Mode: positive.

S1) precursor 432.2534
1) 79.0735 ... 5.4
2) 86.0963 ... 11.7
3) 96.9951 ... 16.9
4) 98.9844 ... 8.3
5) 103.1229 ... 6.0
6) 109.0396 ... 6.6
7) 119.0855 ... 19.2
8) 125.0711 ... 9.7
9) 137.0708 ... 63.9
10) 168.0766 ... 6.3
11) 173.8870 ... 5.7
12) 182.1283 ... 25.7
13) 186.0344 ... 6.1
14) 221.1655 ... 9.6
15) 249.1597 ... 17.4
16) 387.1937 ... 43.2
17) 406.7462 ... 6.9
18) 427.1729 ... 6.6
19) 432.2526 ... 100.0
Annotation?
Low-mass fragments fit 168.0766 C7H10N3O2+, 137.0708 C7H9N2O+, 125.0711 C6H9N2O+, 119.0855 C9H11+, 109.0396 C5H5N2O+, 103.1229 C5H15N2+, 86.0963 C5H12N+. Candidate ion formulas, none certain: C20H38N3O5S+ (80% of fragment height). RT 12.6 min.

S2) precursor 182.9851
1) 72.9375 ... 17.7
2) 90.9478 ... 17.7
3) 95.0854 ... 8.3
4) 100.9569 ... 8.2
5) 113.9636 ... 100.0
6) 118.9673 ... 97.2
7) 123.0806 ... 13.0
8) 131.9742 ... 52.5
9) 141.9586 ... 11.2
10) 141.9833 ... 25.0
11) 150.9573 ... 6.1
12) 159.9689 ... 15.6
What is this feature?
Reads as inorganic or metal-containing ion. (p = 0.80). RT 12.8 min.

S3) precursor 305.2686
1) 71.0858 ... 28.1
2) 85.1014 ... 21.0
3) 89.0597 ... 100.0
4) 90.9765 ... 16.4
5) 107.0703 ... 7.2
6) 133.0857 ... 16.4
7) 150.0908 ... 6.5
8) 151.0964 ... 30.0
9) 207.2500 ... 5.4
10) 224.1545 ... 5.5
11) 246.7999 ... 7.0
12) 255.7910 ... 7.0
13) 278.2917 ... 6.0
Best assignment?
[M+H]+ of C17H36O4; a weak lead is 2-[2-(2-undecoxyethoxy)ethoxy]ethanol, CCCCCCCCCCCOCCOCCOCCO or something close to it. Class: Organooxygen compounds. (p = 0.68). RT 12.9 min.
Chance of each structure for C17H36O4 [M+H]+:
2-[2-(2-undecoxyethoxy)ethoxy]ethanol, CCCCCCCCCCCOCCOCCOCCO: 68%
2-[2-[2-(2-methyldecoxy)ethoxy]ethoxy]ethanol, CCCCCCCCC(C)COCCOCCOCCO: 4%
not listed: 28%
Fragment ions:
71.0858 C5H11+
85.1014 C6H13+
107.0703 C4H11O3+
151.0964 C6H15O4+

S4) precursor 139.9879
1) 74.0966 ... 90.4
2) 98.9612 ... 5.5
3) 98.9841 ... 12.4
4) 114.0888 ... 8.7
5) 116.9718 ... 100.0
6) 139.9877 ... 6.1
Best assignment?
Reads as inorganic or metal-containing ion. This scan alone may not settle the call. (p = 0.78). RT 12.8 min.

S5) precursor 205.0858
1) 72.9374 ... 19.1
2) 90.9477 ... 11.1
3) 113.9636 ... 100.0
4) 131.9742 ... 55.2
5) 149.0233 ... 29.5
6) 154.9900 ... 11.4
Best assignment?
Best ion formula, uncertain: C12H13O3+. The call may need more than this one scan. Some main peaks are unassigned, so the spectrum may be mixed. RT 12.6 min.

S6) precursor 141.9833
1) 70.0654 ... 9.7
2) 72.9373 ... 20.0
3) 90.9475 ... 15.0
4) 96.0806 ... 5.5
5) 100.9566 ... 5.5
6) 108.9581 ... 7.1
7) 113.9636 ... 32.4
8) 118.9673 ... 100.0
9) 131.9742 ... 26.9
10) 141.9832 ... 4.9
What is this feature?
Reads as inorganic or metal-containing ion. (p = 0.80). RT 12.8 min.

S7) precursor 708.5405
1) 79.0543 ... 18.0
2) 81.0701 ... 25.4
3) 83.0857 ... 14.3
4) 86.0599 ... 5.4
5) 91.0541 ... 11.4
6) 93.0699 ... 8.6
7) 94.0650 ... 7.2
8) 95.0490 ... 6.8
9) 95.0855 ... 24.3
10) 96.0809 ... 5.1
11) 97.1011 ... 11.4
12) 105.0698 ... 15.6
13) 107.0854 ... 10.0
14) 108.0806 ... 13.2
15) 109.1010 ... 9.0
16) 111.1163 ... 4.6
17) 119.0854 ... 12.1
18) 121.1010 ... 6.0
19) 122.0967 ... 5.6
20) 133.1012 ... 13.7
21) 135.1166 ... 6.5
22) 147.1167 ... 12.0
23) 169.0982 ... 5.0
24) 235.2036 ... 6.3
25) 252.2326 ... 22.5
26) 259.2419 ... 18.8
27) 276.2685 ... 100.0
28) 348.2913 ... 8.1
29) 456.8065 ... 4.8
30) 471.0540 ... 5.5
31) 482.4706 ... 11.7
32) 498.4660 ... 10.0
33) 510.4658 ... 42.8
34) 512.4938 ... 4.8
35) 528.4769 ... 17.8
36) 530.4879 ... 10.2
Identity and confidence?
Ion C41H74NO8+, likely [M+H]+ of C41H73NO8; structure open. (p = 0.73). RT 12.9 min.
Fragment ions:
79.0543 C6H7+
81.0701 C6H9+
83.0857 C6H11+
86.0599 C4H8NO+
91.0541 C7H7+
93.0699 C7H9+
94.0650 C6H8N+
95.0490 C6H7O+
95.0855 C7H11+
96.0809 C6H10N+
97.1011 C7H13+
105.0698 C8H9+
107.0854 C8H11+
108.0806 C7H10N+
109.1010 C8H13+
111.1163 C8H15+
119.0854 C9H11+
121.1010 C9H13+
122.0967 C8H12N+
133.1012 C10H13+
135.1166 C10H15+
147.1167 C11H15+
252.2326 C16H30NO+
259.2419 C19H31+
276.2685 C19H34N+
482.4706 C34H60N+
498.4660 C34H60NO+
510.4658 C35H60NO+
528.4769 C35H62NO2+

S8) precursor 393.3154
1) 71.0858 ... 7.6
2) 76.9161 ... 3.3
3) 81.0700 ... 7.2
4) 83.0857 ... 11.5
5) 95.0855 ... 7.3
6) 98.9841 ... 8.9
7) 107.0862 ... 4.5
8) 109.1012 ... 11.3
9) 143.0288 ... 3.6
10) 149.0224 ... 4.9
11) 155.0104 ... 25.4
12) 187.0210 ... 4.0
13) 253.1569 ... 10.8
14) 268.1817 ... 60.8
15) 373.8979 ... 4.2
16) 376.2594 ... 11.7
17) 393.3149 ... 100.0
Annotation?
Best ion formula, uncertain: C28H41O+. The call may need more than this one scan. (p = 0.60). RT 12.7 min.
Chance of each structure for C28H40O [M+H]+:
Ergosta-4,6,8(14),22-tetraen-3-one, CC(C)C(C)C=CC(C)C1CCC2=C3C=CC4=CC(=O)CCC4(C)C3CCC21C: 22%
not listed: 78%
Fragment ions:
71.0858 C5H11+
81.0700 C6H9+
83.0857 C6H11+
95.0855 C7H11+
107.0862 C8H11+
109.1012 C8H13+
268.1817 C19H24O+•
393.3149 C28H41O+ (precursor)

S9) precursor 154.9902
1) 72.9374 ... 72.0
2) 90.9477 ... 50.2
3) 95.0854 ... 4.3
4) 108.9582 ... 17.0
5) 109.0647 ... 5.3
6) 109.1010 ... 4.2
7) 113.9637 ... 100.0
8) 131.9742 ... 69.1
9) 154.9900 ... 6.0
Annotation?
Reads as inorganic or metal-containing ion. (p = 0.80). RT 13.0 min.

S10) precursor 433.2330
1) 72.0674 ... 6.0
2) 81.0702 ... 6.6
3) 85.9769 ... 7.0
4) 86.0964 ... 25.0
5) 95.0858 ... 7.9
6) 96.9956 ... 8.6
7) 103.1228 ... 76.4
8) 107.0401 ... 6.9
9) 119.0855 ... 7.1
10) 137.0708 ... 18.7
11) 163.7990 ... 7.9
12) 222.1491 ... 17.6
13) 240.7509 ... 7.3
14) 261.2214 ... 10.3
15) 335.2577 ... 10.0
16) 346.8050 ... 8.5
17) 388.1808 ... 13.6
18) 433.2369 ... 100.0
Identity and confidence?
Low-mass fragments fit 137.0708 C7H9N2O+, 119.0855 C9H11+, 103.1228 C5H15N2+, 95.0858 C7H11+, 86.0964 C5H12N+, 81.0702 C6H9+. Candidate ion formulas, none certain: C23H33N2O6+ (56% of fragment height). RT 12.8 min.

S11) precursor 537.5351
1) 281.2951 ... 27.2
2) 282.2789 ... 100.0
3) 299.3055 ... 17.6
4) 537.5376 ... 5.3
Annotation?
[M+H]+ of C34H68N2O2; probably N-[2-(hexadecanoylamino)ethyl]hexadecanamide, CCCCCCCCCCCCCCCC(=O)NCCNC(=O)CCCCCCCCCCCCCCC or a near isomer. (p = 0.73). RT 13.0 min.
Chance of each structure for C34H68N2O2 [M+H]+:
N-[2-(hexadecanoylamino)ethyl]hexadecanamide, CCCCCCCCCCCCCCCC(=O)NCCNC(=O)CCCCCCCCCCCCCCC: 73%
2-hexyl-N-[2-(2-hexyldecanoylamino)ethyl]decanamide, CCCCCCCCC(CCCCCC)C(=O)NCCNC(=O)C(CCCCCC)CCCCCCCC: 4%
not listed: 23%
Fragment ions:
281.2951 C18H37N2+
282.2789 C18H36NO+
299.3055 C18H39N2O+
537.5376 C34H69N2O2+ (precursor)

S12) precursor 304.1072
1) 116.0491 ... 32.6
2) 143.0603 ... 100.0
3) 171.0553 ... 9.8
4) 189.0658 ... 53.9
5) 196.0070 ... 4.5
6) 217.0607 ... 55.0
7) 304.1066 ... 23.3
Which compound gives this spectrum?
Low-mass fragments fit 143.0603 C9H7N2+, 116.0491 C8H6N+. RT 13.0 min.

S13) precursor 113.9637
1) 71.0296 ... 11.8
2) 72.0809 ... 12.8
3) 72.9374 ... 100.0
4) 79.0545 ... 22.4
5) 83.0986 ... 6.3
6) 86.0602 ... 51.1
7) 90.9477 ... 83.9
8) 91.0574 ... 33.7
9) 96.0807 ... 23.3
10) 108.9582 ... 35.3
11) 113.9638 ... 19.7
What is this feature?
Probably not a sample metabolite as such: iron adduct ion, FeC2H4NO+. (p = 0.97). RT 12.9 min.

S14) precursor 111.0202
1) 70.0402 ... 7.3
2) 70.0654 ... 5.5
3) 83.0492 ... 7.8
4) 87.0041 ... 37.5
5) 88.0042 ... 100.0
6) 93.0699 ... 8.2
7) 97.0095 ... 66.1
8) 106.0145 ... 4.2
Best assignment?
No confident match or formula. RT 13.0 min.

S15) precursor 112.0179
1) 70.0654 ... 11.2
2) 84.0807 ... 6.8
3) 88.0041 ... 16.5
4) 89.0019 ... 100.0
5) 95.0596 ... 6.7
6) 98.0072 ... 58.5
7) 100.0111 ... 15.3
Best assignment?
Not annotated. RT 13.1 min.

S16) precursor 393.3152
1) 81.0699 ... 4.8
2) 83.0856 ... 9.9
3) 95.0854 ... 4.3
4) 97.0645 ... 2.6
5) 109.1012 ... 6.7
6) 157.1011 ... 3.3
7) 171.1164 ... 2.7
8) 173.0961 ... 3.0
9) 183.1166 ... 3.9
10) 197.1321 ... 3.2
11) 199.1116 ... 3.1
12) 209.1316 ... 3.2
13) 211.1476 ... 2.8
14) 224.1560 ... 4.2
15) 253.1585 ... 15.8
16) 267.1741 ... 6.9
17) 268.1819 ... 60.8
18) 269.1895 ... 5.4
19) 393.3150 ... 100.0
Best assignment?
Tentatively Ergosta-4,6,8(14),22-tetraen-3-one, CC(C)C(C)C=CC(C)C1CCC2=C3C=CC4=CC(=O)CCC4(C)C3CCC21C (C28H40O, [M+H]+). (p = 0.64). RT 13.0 min.
Chance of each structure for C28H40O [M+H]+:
Ergosta-4,6,8(14),22-tetraen-3-one, CC(C)C(C)C=CC(C)C1CCC2=C3C=CC4=CC(=O)CCC4(C)C3CCC21C: 64%
not listed: 36%
Fragment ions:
81.0699 C6H9+
83.0856 C6H11+
95.0854 C7H11+
97.0645 C6H9O+
109.1012 C8H13+
157.1011 C12H13+
171.1164 C13H15+
173.0961 C12H13O+
183.1166 C14H15+
197.1321 C15H17+
199.1116 C14H15O+
209.1316 C16H17+
211.1476 C16H19+
253.1585 C18H21O+
267.1741 C19H23O+
268.1819 C19H24O+•
269.1895 C19H25O+
393.3150 C28H41O+ (precursor)

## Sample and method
The study covers: Penicillium, Ampelomyces
Acquired on: Q Exactive
Study design: Validation of annotations of leucinostatins and streptomycins in culture extracts of a fungal symbiont (Penicillium/Ampelomyces). Authentic compounds were co-injected with the extract, with blank injections between samples.
Time: 1 week
Material: fungal mycelium culture extract
Method: Q Exactive, Scherzo column
Data set: Fungal symbiont annotation validation
